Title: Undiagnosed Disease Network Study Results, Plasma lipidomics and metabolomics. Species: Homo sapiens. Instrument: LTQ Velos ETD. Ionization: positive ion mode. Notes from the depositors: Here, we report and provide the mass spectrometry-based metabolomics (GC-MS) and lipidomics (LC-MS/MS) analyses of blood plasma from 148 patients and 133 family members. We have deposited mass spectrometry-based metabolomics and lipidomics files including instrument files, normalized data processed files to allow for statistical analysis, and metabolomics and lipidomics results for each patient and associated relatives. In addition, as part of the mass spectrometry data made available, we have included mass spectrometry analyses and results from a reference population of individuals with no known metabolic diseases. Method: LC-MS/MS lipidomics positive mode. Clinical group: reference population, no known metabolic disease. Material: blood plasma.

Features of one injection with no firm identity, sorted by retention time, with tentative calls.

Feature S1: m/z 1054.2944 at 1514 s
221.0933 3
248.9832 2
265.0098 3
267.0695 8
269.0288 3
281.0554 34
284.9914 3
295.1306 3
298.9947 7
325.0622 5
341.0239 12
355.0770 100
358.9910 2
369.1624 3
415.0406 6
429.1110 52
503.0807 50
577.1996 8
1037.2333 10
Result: Likely siloxane background ion. This scan alone may not settle the call.

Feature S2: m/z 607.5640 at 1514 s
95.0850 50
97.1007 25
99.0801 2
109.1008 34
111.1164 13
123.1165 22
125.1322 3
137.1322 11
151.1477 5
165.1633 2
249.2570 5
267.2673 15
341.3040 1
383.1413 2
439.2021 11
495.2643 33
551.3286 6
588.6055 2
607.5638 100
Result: C39H75O4+; most likely C39H76O5 as [M+H-H2O]+. No structure assigned. Class: Glycerolipids.
Annotated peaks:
- 607.5638 = C39H75O4+ (precursor)
- 267.2673 = C18H35O+
- 249.2570 = C18H33+
- 165.1633 = C12H21+
- 151.1477 = C11H19+
- 137.1322 = C10H17+
- 125.1322 = C9H17+
- 123.1165 = C9H15+
- 111.1164 = C8H15+
- 109.1008 = C8H13+
- 97.1007 = C7H13+
- 95.0850 = C7H11+

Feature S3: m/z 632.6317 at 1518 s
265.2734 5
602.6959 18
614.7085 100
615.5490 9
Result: Ion formula probably C42H82NO2+. This scan alone may not settle the call. Some main peaks are unassigned, so the spectrum may be mixed.

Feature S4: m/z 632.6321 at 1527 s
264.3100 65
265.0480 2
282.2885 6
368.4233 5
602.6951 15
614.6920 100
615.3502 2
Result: Likely inorganic or metal-containing ion.

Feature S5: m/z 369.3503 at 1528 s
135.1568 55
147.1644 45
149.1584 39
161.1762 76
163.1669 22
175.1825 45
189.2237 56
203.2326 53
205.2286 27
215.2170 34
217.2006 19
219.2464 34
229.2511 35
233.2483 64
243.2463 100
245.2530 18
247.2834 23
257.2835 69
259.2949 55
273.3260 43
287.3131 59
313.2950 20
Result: Composition C27H45+; not identified further. This scan alone may not settle the call. Some main peaks are unassigned, so the spectrum may be mixed.

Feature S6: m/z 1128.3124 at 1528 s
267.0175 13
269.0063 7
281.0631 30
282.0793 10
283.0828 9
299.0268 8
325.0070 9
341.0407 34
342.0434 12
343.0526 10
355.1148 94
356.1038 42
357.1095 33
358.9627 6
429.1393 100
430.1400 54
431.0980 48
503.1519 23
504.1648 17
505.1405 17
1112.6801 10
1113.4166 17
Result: Likely siloxane background ion. This scan alone may not settle the call.

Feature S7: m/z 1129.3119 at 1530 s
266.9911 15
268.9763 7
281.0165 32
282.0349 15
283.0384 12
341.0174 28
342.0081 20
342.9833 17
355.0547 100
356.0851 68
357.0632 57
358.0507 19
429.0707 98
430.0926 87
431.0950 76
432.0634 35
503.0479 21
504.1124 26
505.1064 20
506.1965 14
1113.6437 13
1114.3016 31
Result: Likely siloxane background ion. This scan alone may not settle the call.

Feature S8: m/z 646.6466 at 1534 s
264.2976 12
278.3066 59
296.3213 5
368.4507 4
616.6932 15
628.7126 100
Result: Composition C43H84NO2+; not identified further. This scan alone may not settle the call. Some main peaks are unassigned, so the spectrum may be mixed.

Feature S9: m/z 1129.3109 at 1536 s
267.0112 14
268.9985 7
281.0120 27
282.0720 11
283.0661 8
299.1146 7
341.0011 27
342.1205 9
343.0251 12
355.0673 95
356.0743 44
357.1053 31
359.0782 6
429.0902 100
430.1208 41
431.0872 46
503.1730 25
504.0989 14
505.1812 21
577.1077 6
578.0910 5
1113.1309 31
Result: Likely siloxane background ion. This scan alone may not settle the call.

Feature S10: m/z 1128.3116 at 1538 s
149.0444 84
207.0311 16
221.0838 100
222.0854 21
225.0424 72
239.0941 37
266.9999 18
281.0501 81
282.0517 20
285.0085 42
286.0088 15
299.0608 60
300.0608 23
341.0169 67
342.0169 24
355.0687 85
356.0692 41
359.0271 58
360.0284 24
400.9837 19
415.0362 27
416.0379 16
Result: By mass alone: 149.0444 C5H9O5+. No formula scored well. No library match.

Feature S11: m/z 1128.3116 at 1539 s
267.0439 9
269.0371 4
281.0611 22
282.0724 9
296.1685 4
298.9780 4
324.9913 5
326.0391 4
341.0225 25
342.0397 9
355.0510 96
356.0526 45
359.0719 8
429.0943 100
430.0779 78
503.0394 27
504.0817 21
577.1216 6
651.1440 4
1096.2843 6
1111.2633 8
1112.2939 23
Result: Likely siloxane background ion. This scan alone may not settle the call.

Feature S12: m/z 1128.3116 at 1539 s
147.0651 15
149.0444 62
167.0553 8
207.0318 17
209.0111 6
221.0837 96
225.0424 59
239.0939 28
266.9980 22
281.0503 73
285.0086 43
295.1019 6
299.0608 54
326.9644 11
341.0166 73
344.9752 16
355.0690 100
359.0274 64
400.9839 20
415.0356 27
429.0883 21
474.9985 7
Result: By mass alone: 149.0444 C5H9O5+, 147.0651 C6H11O4+. No formula scored well. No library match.

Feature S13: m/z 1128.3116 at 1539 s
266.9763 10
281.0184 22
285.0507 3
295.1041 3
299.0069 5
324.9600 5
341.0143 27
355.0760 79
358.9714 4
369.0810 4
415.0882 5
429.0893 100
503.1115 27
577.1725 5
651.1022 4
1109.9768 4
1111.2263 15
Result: Likely siloxane background ion. This scan alone may not settle the call.

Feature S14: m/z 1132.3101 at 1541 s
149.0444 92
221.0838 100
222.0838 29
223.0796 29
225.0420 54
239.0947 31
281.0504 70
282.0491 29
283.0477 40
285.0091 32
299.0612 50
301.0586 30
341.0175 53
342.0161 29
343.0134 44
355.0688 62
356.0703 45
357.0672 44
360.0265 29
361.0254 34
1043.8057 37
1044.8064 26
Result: By mass alone: 149.0444 C5H9O5+. No formula scored well. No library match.

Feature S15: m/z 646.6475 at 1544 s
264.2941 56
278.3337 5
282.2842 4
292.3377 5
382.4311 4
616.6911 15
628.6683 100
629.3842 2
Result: Ion formula probably C43H84NO2+. This scan alone may not settle the call. Some main peaks are unassigned, so the spectrum may be mixed.
